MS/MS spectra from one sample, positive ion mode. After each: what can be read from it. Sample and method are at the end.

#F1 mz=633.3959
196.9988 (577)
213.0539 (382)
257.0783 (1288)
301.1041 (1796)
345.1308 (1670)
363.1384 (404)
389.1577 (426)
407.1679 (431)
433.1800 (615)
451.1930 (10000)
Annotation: Formula candidates: C34H58NaO9+ (score 0.17, explains 75%). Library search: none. Elutes at 3.5 min.

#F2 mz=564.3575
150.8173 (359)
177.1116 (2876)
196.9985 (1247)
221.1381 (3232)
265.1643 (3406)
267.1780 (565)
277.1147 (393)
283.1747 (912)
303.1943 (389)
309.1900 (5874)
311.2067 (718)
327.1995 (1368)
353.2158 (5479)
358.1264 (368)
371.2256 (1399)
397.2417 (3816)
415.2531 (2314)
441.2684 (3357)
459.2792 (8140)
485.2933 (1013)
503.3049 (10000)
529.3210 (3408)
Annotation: [M+NH4]+ of C24H50O13; best candidate, uncertain: dodecaethylene glycol, OCCOCCOCCOCCOCCOCCOCCOCCOCCOCCOCCOCCO. Elutes at 3.6 min.
Peaks:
  177.1116 C8H17O4+
  221.1381 C10H21O5+
  265.1643 C12H25O6+
  267.1780 C12H27O6+
  283.1747 C12H27O7+
  309.1900 C14H29O7+
  311.2067 C14H31O7+
  327.1995 C14H31O8+
  371.2256 C16H35O9+ (C8H19NO4 lost)
  415.2531 C18H39O10+ (C6H15NO3 lost)
  459.2792 C20H43O11+ (C4H11NO2 lost)
  485.2933 C22H45O11+ (C2H9NO2 lost)
  503.3049 C22H47O12+ (C2H7NO lost)
  529.3210 C24H49O12+ (H2O + NH3 lost)
Ranked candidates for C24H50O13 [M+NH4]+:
  0.67 dodecaethylene glycol, OCCOCCOCCOCCOCCOCCOCCOCCOCCOCCOCCOCCO
  0.33 other

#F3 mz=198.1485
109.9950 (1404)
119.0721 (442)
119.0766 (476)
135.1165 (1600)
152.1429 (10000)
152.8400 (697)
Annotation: Likely formula C11H19NO2 ([M+H]+, ion C11H20NO2+). Elutes at 4.2 min.
Peaks:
  135.1165 C10H15+ (CH5NO2 lost)
  152.1429 C10H18N+ (CH2O2 lost)

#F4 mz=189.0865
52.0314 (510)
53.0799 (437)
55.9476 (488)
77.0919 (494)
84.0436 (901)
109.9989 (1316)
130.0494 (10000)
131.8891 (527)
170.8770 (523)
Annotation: Tentative composition C7H13N2O4+. Elutes at 8.0 min.
Peaks:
  84.0436 C4H6NO+ (C3H7NO3 lost)
  130.0494 C5H8NO3+ (C2H5NO lost)
Ranked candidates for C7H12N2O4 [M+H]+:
  0.21 Aceglutamide, CC(=O)NC(CCC(N)=O)C(=O)O
  0.79 other

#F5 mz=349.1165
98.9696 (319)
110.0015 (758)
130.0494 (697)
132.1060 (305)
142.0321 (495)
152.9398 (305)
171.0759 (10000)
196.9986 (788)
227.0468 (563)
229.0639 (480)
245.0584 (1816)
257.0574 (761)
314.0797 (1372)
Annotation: Tentative composition C12H21N4O6S+. Elutes at 10.4 min.
Peaks:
  130.0494 C5H8NO3+
  142.0321 C6H8NOS+
  171.0759 C7H11N2O3+ (C5H10N2O3S lost)
  227.0468 C9H11N2O3S+ (C3H10N2O3 lost)
  229.0639 C9H13N2O3S+ (C3H8N2O3 lost)
  245.0584 C9H13N2O4S+ (C3H8N2O2 lost)
  257.0574 C10H13N2O4S+ (C2H8N2O2 lost)
  314.0797 C12H16N3O5S+ (H2O + NH3 lost)

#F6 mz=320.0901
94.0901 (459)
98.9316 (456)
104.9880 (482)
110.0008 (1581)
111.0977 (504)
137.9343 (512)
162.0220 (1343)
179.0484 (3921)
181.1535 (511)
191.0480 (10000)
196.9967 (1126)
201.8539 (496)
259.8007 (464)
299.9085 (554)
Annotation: Mass differences fit C5H7NO3 to 191.0480. No confident formula. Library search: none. Elutes at 10.7 min.

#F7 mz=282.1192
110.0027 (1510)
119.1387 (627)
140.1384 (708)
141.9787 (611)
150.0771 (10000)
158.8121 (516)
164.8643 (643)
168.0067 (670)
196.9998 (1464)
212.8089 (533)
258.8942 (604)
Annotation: Tentative composition C11H16N5O4+. Elutes at 12.8 min.
Peaks:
  150.0771 C6H8N5+ (C5H8O4 lost)

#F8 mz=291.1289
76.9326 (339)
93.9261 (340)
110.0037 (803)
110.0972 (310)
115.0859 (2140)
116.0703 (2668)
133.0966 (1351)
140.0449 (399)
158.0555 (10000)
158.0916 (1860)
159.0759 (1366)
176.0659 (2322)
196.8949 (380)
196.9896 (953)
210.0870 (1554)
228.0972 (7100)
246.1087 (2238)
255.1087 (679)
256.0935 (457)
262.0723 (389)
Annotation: [M+H]+ of C10H18N4O6, probably Argininosuccinic acid, N=C(NCCCC(N)C(=O)O)NC(CC(=O)O)C(=O)O. Class: Carboxylic acids and derivatives. Elutes at 14.2 min.
Peaks:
  115.0859 C5H11N2O+ (C5H8N2O5 lost)
  116.0703 C5H10NO2+ (*CCCC(N)C(=O)O)
  133.0966 C5H13N2O2+ (*NCCCC(N)C(=O)O)
  158.0555 C5H8N3O3+ (C5H11NO3 lost)
  158.0916 C6H12N3O2+ (*C(=N)NCCCC(N)C(=O)O)
  159.0759 C6H11N2O3+ (C4H8N2O3 lost)
  176.0659 C5H10N3O4+ (*NC(=N)NC(CC(=O)O)C(=O)O)
  210.0870 C9H12N3O3+ (CH7NO3 lost)
  228.0972 C9H14N3O4+ (CH5NO2 lost)
  246.1087 C9H16N3O5+ (CH3NO lost)
  255.1087 C10H15N4O4+ (2 H2O lost)
  256.0935 C10H14N3O5+ (H2O + NH3 lost)
Ranked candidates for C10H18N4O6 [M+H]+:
  0.72 Argininosuccinic acid, N=C(NCCCC(N)C(=O)O)NC(CC(=O)O)C(=O)O
  0.28 other

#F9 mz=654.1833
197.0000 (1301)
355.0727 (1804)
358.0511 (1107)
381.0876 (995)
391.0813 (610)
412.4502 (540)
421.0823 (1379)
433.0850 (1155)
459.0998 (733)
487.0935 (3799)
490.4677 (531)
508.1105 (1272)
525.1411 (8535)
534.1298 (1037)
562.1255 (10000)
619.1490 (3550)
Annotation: Mass differences fit H2O + NH3 to 619.1490, C5H7NO3 to 525.1411. No confident formula. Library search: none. Elutes at 14.2 min.

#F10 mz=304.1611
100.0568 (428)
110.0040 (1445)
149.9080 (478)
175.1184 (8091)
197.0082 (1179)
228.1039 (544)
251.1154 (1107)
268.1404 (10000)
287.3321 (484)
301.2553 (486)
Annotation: Mass differences fit 2 H2O to 268.1404, C5H7NO3 to 175.1184. No confident formula. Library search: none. Elutes at 15.6 min.

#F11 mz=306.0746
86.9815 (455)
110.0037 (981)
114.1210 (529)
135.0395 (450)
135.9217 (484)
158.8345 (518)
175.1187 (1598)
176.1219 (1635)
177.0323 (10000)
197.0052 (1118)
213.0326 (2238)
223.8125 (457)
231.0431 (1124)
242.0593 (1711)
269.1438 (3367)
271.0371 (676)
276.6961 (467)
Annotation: Mass differences fit CH2O2 + H2O to 242.0593, C2H5NO2 to 231.0431, C5H7NO3 to 177.0323. No confident formula. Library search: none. Elutes at 15.8 min.

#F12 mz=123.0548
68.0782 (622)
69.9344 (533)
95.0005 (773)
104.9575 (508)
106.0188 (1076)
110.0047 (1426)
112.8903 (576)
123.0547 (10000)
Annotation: Likely formula C6H6N2O ([M+H]+, ion C6H7N2O+). Elutes at 27.4 min.

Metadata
Sample origin: Schizosaccharomyces pombe
Acquired on: LTQ Orbitrap Classic (Thermo Scientific)
Preparation in this study: Cell extracts analysed by HILIC (ZIC-pHILIC 150x2.1 mm, 5 um) on an LTQ Orbitrap with electrospray, positive mode, m/z 100-1000.
Material: cell extract
Data set: MetaboLights MTBLS316 - GNPS Specific biomarkers for stochastic division patterns and starvation-induced quiescence under limited glucose levels in fission yeast
Keywords: Schizosaccharomyces pombe
Repository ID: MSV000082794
